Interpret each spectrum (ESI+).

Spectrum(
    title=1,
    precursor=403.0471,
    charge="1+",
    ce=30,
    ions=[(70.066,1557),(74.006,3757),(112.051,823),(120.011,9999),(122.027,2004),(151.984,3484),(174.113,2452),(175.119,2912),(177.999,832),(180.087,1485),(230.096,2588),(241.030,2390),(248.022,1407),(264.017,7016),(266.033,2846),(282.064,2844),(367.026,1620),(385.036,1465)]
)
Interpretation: By mass alone: 174.113 C8H16NO3+, 112.051 C4H6N3O+. Tentative formulas, best first: C18H10F3N4O2S+ (score 0.36, explains 70%). Retention 1.7 min.

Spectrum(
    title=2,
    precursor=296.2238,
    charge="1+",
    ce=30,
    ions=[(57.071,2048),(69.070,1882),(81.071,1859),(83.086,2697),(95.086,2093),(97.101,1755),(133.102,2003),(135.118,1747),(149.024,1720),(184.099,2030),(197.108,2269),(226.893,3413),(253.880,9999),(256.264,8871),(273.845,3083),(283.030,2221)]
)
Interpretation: By mass alone: 133.102 C10H13+, 97.101 C7H13+, 95.086 C7H11+, 83.086 C6H11+, 81.071 C6H9+, 69.070 C5H9+. Retention 0.6 min.

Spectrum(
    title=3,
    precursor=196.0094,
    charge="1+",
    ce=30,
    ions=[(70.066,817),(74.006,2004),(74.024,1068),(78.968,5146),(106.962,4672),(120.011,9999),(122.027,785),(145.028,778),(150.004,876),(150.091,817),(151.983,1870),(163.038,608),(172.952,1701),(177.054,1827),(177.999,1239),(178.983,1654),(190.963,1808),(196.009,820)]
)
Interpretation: Likely formula C5H9NO3S2 ([M+H]+, ion C5H10NO3S2+). Class: Carboxylic acids and derivatives. Retention 1.9 min.
Possible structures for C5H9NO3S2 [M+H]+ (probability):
- NC(CSSCC=O)C(=O)O (in silico): 0.17
- 3-(acetyldisulfanyl)-2-aminopropanoic acid, CC(=O)SSCC(N)C(=O)O: 0.03
- something else: 0.80
Assigned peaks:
- 70.066 C4H8N+
- 74.006 C2H4NS+
- 74.024 C2H4NO2+
- 78.968 CH3S2+
- 106.962 C2H3OS2+
- 120.011 C3H6NO2S+
- 122.027 C3H8NO2S+
- 150.004 C4H8NOS2+
- 151.983 C3H6NO2S2+
- 177.999 C5H8NO2S2+
- 178.983 C5H7O3S2+
- 196.009 C5H10NO3S2+ precursor

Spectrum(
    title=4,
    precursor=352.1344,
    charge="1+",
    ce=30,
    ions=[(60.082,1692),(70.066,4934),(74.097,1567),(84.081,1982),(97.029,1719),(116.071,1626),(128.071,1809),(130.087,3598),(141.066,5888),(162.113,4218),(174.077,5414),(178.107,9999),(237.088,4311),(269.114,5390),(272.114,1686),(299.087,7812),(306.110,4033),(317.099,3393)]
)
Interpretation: Neutral losses: H2O + NH3 to 317.099. By mass alone: 174.077 C7H12NO4+, 162.113 C7H16NO3+, 141.066 C6H9N2O2+, 130.087 C6H12NO2+, 128.071 C6H10NO2+, 116.071 C5H10NO2+, 97.029 C5H5O2+, 84.081 C5H10N+. Retention 1.7 min.

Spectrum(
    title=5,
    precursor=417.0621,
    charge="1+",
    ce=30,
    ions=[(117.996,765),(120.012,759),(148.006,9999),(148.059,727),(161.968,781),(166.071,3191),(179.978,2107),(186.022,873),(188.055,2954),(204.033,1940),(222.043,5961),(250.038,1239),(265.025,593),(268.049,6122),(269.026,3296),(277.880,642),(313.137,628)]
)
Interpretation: Tentative formulas, best first: C14H18N4O7PS+ (score 0.24, explains 82%). Retention 1.9 min.

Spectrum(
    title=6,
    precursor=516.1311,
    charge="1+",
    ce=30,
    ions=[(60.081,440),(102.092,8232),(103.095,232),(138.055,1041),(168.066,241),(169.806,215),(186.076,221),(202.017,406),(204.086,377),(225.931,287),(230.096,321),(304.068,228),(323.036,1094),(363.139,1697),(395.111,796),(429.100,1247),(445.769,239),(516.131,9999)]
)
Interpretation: By mass alone: 138.055 C7H8NO2+, 102.092 C5H12NO+. Retention 1.8 min.

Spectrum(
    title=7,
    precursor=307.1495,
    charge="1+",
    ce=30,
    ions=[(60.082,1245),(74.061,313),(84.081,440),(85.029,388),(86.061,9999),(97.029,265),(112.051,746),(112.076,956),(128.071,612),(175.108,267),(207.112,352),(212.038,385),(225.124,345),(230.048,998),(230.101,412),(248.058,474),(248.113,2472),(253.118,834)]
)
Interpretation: Likely formula C12H22N2O7 ([M+H]+, ion C12H23N2O7+). The spectrum may be mixed. Retention 1.8 min.
Assigned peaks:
- 60.082 C3H10N+
- 84.081 C5H10N+
- 86.061 C4H8NO+
- 112.076 C6H10NO+
- 128.071 C6H10NO2+
- 248.113 C10H18NO6+
- 253.118 C12H17N2O4+

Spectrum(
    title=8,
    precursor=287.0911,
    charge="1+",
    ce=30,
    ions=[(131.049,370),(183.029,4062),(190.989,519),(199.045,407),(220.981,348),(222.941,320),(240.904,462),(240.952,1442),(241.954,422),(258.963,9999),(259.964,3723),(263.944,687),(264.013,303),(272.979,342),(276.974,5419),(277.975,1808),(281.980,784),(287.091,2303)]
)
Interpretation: Ion formula C16H15O5+; adduct and structure open. This scan alone may not settle the call. Much of the strong signal is not assigned to this ion. The spectrum may be mixed. Retention 1.2 min.

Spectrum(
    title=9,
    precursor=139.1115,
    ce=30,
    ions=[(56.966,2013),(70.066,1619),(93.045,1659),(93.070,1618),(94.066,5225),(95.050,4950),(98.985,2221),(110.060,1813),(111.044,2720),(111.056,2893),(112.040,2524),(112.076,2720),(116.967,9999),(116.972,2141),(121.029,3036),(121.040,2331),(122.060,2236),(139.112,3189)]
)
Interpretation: By mass alone: 95.050 C6H7O+, 94.066 C6H8N+, 93.070 C7H9+. The spectrum may be mixed. Retention 1.0 min.

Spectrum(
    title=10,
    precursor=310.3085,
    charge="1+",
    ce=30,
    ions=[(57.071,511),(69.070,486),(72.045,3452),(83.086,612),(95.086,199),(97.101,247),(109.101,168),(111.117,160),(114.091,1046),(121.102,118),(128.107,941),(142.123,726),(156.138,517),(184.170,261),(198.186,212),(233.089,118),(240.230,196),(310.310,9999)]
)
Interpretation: Likely the lipid FA 18:1 amide of dimethylamine (C20H39NO, [M+H]+). Retention 0.5 min.
Assigned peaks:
- 57.071 C4H9+
- 69.070 C5H9+
- 72.045 C3H6NO+
- 83.086 C6H11+
- 95.086 C7H11+
- 97.101 C7H13+
- 109.101 C8H13+
- 111.117 C8H15+
- 114.091 C6H12NO+
- 128.107 C7H14NO+
- 142.123 C8H16NO+
- 156.138 C9H18NO+
- 184.170 C11H22NO+
- 198.186 C12H24NO+
- 310.310 C20H40NO+ precursor

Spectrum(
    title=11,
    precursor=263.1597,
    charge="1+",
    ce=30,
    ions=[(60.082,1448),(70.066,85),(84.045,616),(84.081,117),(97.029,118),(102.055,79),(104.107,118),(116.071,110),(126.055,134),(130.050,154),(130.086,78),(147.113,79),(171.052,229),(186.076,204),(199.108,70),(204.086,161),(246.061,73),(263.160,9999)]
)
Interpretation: Best ion formula, uncertain: C11H23N2O5+. Retention 1.4 min.
Assigned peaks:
- 60.082 C3H10N+
- 70.066 C4H8N+
- 84.045 C4H6NO+
- 84.081 C5H10N+
- 97.029 C5H5O2+
- 102.055 C4H8NO2+
- 104.107 C5H14NO+
- 116.071 C5H10NO2+
- 126.055 C6H8NO2+
- 130.050 C5H8NO3+
- 130.086 C6H12NO2+
- 147.113 C6H15N2O2+
- 186.076 C8H12NO4+
- 199.108 C9H15N2O3+
- 204.086 C8H14NO5+
- 263.160 C11H23N2O5+ precursor

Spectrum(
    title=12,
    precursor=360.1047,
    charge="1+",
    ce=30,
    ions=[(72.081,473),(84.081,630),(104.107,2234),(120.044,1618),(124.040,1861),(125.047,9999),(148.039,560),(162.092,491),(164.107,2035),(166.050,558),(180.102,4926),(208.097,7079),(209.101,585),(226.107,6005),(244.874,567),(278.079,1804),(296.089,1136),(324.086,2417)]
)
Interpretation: By mass alone: 148.039 C8H6NO2+, 124.040 C6H6NO2+, 104.107 C5H14NO+, 84.081 C5H10N+. Tentative formulas, best first: C16H19NNaO7+ (score 0.30, explains 68%). Retention 2.0 min.

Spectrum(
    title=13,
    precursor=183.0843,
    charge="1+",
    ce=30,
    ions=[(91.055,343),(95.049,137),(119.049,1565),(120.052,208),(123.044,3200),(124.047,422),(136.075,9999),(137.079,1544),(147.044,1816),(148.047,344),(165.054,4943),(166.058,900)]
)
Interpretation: [M+H]+ of C9H11NO3, probably Tyrosine, NC(Cc1ccc(O)cc1)C(=O)O. Class: Carboxylic acids and derivatives. The selected precursor is its M+1 isotope peak. Retention 2.1 min.

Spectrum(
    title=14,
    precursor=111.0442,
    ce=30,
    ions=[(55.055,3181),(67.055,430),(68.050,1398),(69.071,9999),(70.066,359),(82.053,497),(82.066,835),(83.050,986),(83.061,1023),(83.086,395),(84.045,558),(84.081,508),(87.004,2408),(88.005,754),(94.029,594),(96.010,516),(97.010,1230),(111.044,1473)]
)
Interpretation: Likely formula C6H6O2 ([M+H]+, ion C6H7O2+). Much of the strong signal is not assigned to this ion. The spectrum may be mixed. Retention 0.8 min.

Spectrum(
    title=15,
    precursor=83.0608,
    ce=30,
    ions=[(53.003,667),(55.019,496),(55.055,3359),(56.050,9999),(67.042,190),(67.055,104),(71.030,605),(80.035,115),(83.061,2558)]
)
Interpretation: Likely formula C4H6N2 ([M+H]+, ion C4H7N2+). Retention 1.0 min.
Possible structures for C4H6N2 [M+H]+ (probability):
- Fomepizole, Cc1cn[nH]c1: 0.12
- 4-methylimidazole, Cc1cnc[nH]1: 0.06
- 1-Methylimidazole, Cn1ccnc1: 0.05
- 2-Methylimidazole, Cc1ncc[nH]1: 0.04
- something else: 0.73
Assigned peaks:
- 56.050 C3H6N+
- 83.061 C4H7N2+ precursor

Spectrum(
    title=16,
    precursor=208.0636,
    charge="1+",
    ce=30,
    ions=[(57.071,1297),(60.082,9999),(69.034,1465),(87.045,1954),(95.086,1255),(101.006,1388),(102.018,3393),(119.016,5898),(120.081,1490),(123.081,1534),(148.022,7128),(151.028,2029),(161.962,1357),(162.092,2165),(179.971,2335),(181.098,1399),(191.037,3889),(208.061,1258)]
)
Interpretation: Best ion formula, uncertain: C7H14NO4S+. The call may need more than this one scan. Retention 2.3 min.
Possible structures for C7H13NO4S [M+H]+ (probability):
- Isobuteine, CC(CSCC(N)C(=O)O)C(=O)O: 0.17
- 4-[(2R)-2-amino-2-carboxyethyl]sulfanylbutanoic acid, NC(CSCCCC(=O)O)C(=O)O (in silico): 0.10
- something else: 0.73
Assigned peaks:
- 57.071 C4H9+
- 60.082 C3H10N+
- 69.034 C4H5O+
- 87.045 C4H7O2+
- 95.086 C7H11+
- 101.006 C4H5OS+
- 119.016 C4H7O2S+
- 191.037 C7H11O4S+

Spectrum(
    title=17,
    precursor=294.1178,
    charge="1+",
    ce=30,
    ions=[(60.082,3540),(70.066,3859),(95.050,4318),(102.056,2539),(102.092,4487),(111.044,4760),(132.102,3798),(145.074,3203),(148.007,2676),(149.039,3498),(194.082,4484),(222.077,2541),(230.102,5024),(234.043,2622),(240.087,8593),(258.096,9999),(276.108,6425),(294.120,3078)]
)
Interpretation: Best ion formula, uncertain: C11H20NO8+. Retention 2.0 min.
Assigned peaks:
- 60.082 C3H10N+
- 70.066 C4H8N+
- 95.050 C6H7O+
- 102.056 C4H8NO2+
- 102.092 C5H12NO+
- 111.044 C6H7O2+
- 132.102 C6H14NO2+
- 194.082 C10H12NO3+
- 222.077 C11H12NO4+
- 230.102 C10H16NO5+
- 240.087 C11H14NO5+
- 276.108 C11H18NO7+
- 294.120 C11H20NO8+ precursor

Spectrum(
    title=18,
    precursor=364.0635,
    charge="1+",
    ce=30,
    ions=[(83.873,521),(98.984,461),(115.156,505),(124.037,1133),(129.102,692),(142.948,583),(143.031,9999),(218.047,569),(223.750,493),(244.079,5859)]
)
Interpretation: Best ion formula, uncertain: C11H19KNO10+. Another ion of the same compound would help confirm this. Retention 1.6 min.

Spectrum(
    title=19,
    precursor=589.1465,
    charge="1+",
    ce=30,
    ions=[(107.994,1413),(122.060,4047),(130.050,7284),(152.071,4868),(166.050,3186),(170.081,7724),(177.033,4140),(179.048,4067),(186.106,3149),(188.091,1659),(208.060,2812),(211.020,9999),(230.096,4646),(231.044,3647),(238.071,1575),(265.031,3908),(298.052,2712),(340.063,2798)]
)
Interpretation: By mass alone: 166.050 C8H8NO3+, 152.071 C8H10NO2+, 130.050 C5H8NO3+, 122.060 C7H8NO+. Retention 1.8 min.

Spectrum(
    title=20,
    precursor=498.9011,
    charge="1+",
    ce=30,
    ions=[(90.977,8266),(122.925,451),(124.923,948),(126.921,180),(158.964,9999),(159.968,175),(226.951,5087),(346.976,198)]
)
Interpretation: Reads as salt cluster ion (C7H3O10F6Na6+). Retention 1.3 min.

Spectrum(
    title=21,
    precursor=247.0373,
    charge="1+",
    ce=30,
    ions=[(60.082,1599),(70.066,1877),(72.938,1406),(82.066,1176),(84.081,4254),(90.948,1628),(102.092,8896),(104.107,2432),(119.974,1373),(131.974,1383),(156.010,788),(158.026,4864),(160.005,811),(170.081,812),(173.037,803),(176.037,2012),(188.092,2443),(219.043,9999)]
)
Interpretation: Neutral losses: CO to 219.043. By mass alone: 84.081 C5H10N+, 82.066 C5H8N+, 70.066 C4H8N+. Retention 1.3 min.

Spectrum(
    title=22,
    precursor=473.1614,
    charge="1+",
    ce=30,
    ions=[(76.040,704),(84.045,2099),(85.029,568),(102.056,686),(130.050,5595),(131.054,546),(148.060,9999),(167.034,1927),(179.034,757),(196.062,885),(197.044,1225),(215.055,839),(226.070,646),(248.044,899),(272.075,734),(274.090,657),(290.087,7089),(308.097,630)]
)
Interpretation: By mass alone: 130.050 C5H8NO3+, 84.045 C4H6NO+. Retention 1.6 min.

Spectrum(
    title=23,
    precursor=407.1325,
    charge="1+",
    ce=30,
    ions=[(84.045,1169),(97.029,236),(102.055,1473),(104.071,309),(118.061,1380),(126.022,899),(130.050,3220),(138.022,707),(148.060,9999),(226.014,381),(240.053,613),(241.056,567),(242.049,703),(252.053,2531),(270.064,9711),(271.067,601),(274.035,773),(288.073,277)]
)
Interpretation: By mass alone: 130.050 C5H8NO3+, 102.055 C4H8NO2+, 84.045 C4H6NO+. Retention 1.5 min.

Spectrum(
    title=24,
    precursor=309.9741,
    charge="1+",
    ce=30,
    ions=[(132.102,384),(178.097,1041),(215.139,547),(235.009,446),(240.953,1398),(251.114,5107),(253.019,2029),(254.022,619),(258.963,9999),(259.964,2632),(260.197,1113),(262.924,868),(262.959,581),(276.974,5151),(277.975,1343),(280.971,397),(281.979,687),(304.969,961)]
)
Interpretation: Likely inorganic or metal-containing ion. Retention 1.2 min.

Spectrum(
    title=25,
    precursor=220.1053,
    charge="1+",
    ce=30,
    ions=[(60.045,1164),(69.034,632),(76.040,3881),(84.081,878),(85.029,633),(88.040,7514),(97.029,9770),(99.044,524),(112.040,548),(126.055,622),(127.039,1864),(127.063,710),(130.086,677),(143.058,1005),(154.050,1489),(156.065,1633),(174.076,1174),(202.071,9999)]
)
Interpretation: Likely formula C9H15N3O2 ([M+Na]+, ion C9H15N3NaO2+). Class: Carboxylic acids and derivatives. This scan alone may not settle the call. The spectrum may be mixed. Retention 1.4 min.
Possible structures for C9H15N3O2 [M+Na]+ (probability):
- Hercynine, C[N+](C)(C)C(Cc1cnc[nH]1)C(=O)[O-]: 0.31
- 2-[ethyl(methyl)amino]-3-(1H-imidazol-5-yl)propanoic acid, CCN(C)C(Cc1cnc[nH]1)C(=O)O: 0.09
- something else: 0.60
Assigned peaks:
- 60.045 C2H6NO+
- 69.034 C4H5O+
- 76.040 C2H6NO2+
- 84.081 C5H10N+
- 85.029 C4H5O2+
- 88.040 C3H6NO2+
- 97.029 C5H5O2+
- 99.044 C5H7O2+
- 112.040 C5H6NO2+
- 126.055 C6H8NO2+
- 130.086 C6H12NO2+
- 143.058 C7H8N2Na+
- 174.076 C8H11N2NaO+•

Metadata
Organism or sample type: Mus musculus
Instrument: Thermo Q Exactive Orbitrap
Study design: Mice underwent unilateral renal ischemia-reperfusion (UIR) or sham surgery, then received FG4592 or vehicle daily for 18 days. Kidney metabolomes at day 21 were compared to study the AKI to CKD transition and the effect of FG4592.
Strain: C57BL/6
Treatment: unilateral ischemia-reperfusion (UIR)
Material: kidney
Method: positive mode
Time: day 21 after surgery
Project: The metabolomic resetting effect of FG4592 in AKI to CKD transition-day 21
